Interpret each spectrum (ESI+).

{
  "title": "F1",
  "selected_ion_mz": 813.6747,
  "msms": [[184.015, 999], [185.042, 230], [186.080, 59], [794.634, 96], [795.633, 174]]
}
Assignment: A weak lead: SM 42:3;O2, C47H91N2O6P, [M+H]+. The selected precursor is its M+2 isotope peak. Confidence 0.60. Elutes at 22.4 min.

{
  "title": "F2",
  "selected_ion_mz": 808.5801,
  "msms": [[146.982, 547, "C2H5NaO4P+"], [184.074, 70], [465.238, 37], [603.536, 299, "C39H71O4+"], [625.517, 999], [749.510, 683, "C41H75NaO8P+ (C3H9N lost)"], [808.584, 444, "C44H84NNaO8P+ precursor"]]
}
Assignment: Best ion formula, uncertain: C44H84NNaO8P+. Likely class: Glycerophospholipids. Confidence 0.64. Elutes at 20.9 min.

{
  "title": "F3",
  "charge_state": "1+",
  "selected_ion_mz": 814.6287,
  "msms": [[184.000, 999, "C3H7NO6P+"], [184.983, 219], [185.992, 85], [754.508, 62], [795.616, 135, "C46H86NO7P+•"], [796.734, 63]]
}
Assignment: Ion C46H89NO8P+, likely [M+H]+ of C46H88NO8P; structure open. This scan alone may not settle the call. Confidence 0.72. Elutes at 22.1 min.

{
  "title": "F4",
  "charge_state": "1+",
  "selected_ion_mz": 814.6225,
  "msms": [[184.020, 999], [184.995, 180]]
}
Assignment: Best ion formula, uncertain: C46H87NO8P+. The selected precursor is its M+2 isotope peak. Elutes at 21.6 min.

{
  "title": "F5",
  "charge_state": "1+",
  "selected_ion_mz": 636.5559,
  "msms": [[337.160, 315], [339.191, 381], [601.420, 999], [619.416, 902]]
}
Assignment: Ion formula C39H74NO5+; adduct and structure open. This scan alone may not settle the call. Much of the strong signal is not assigned to this ion. Elutes at 22.3 min.

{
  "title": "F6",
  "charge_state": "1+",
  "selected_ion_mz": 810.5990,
  "msms": [[125.000, 33], [146.982, 642, "C2H5NaO4P+"], [184.074, 999], [467.254, 34], [605.551, 317, "C39H73O4+"], [606.555, 65], [627.532, 490], [628.537, 100], [751.525, 166, "C41H77NaO8P+ (C3H9N lost)"], [752.530, 36], [810.600, 69, "C44H86NNaO8P+ precursor"]]
}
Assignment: Ion formula C44H86NNaO8P+; adduct and structure open. This scan alone may not settle the call. Confidence 0.92. Elutes at 22.0 min.

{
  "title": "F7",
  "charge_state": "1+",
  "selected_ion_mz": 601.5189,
  "msms": [[93.070, 53, "C7H9+"], [95.085, 251, "C7H11+"], [97.101, 81, "C7H13+"], [107.086, 58, "C8H11+"], [109.101, 175, "C8H13+"], [111.117, 37, "C8H15+"], [119.086, 28, "C9H11+"], [121.101, 135, "C9H13+"], [123.117, 105, "C9H15+"], [133.101, 42, "C10H13+"], [135.117, 123, "C10H15+"], [137.133, 70, "C10H17+"], [147.117, 46, "C11H15+"], [149.133, 86, "C11H17+"], [151.148, 41, "C11H19+"], [161.133, 43, "C12H17+"], [163.148, 56, "C12H19+"], [165.164, 24, "C12H21+"], [175.148, 40, "C13H19+"], [189.164, 24, "C14H21+"], [245.227, 49, "C18H29+"], [247.242, 42, "C18H31+"], [263.237, 148, "C18H31O+"], [265.253, 62, "C18H33O+"], [509.471, 32, "C36H61O+ (C3H8O3 lost)"], [527.483, 129, "C36H63O2+ (C3H6O2 lost)"], [545.494, 183, "C36H65O3+ (C3H4O lost)"], [601.520, 999, "C39H69O4+ precursor"]]
}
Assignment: Best ion formula, uncertain: C39H69O4+. Confidence 0.85. Elutes at 22.3 min.

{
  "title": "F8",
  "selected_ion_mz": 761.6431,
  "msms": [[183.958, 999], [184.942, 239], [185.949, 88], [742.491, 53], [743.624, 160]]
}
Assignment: Best ion formula, uncertain: C43H88N2O6P+. The selected precursor is its M+2 isotope peak. Elutes at 22.1 min.

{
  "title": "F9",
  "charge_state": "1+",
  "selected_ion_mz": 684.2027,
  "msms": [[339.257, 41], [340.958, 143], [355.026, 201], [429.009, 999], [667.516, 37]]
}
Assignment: Likely siloxane background ion. This scan alone may not settle the call. Confidence 0.93. Elutes at 21.6 min.

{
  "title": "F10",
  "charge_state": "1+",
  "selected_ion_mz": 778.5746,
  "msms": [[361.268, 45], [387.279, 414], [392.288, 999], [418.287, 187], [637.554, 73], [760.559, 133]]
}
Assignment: Best ion formula, uncertain: C45H81NO7P+. This scan alone may not settle the call. Much of the strong signal is not assigned to this ion. Elutes at 21.8 min.

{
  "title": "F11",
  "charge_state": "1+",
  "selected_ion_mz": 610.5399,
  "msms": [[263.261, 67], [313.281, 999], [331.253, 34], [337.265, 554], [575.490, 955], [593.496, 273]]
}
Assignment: Ion formula C37H72NO5+; adduct and structure open. Elutes at 22.2 min.

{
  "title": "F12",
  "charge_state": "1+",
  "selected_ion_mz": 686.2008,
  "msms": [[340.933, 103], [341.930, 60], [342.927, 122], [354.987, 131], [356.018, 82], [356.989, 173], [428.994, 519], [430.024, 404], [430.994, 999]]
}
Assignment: Likely siloxane background ion. This scan alone may not settle the call. Confidence 0.93. Elutes at 21.5 min.

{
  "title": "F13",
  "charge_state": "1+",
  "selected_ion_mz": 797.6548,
  "msms": [[183.992, 999, "C7H5O4P+•"], [184.948, 59], [655.569, 36], [737.521, 55], [738.552, 45], [779.591, 168]]
}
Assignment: Probably SM 41:3;O2, C46H89N2O6P, as [M+H]+. This scan alone may not settle the call. Confidence 0.72. Elutes at 21.5 min.

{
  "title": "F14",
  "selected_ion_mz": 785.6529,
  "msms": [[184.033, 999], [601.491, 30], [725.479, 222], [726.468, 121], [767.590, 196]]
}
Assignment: Best ion formula, uncertain: C45H90N2O6P+. This scan alone may not settle the call. Much of the strong signal is not assigned to this ion. Elutes at 21.9 min.

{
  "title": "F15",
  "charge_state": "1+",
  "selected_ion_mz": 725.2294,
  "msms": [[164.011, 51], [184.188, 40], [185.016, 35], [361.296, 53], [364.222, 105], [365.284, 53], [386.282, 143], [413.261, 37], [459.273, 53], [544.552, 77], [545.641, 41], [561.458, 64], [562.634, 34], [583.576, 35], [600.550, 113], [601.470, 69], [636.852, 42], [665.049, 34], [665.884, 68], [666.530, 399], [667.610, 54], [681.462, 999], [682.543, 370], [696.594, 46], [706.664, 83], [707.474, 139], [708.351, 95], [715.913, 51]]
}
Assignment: Best ion formula, uncertain: C33H41O18+. This scan alone may not settle the call. Much of the strong signal is not assigned to this ion. Elutes at 21.6 min.

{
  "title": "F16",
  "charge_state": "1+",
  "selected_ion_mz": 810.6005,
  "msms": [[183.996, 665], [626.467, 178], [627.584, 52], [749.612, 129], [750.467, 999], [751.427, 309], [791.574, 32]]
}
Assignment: Best ion formula, uncertain: C46H85NO8P+. This scan alone may not settle the call. Much of the strong signal is not assigned to this ion. Elutes at 21.0 min.

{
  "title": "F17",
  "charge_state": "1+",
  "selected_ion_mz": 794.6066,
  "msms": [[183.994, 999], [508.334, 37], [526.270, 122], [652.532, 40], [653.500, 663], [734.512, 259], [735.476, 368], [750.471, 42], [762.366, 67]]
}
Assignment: Best ion formula, uncertain: C46H85NO7P+. This scan alone may not settle the call. Much of the strong signal is not assigned to this ion. Elutes at 21.6 min.

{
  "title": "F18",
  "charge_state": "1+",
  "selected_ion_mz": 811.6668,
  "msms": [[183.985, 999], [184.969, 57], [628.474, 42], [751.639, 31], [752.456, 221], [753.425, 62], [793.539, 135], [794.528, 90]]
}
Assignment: Best ion formula, uncertain: C47H92N2O6P+. This scan alone may not settle the call. Much of the strong signal is not assigned to this ion. Elutes at 22.1 min.

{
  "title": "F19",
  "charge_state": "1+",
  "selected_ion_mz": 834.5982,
  "msms": [[146.982, 788, "C2H5NaO4P+"], [184.074, 341], [491.254, 70, "C25H41NaO6P+"], [629.551, 401], [651.532, 999], [775.525, 204, "C43H77NaO8P+ (C3H9N lost)"], [834.599, 60, "C46H86NNaO8P+ precursor"]]
}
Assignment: Best ion formula, uncertain: C46H86NNaO8P+. Likely class: Glycerophospholipids. Confidence 0.59. Elutes at 21.4 min.

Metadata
Source: Homo sapiens
Acquired on: LTQ Velos ETD
Study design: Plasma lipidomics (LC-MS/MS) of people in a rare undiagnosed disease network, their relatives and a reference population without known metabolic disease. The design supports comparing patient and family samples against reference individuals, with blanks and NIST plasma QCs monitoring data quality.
Method: LC-MS/MS lipidomics positive mode
Clinical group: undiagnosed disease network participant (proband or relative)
Material: blood plasma
Data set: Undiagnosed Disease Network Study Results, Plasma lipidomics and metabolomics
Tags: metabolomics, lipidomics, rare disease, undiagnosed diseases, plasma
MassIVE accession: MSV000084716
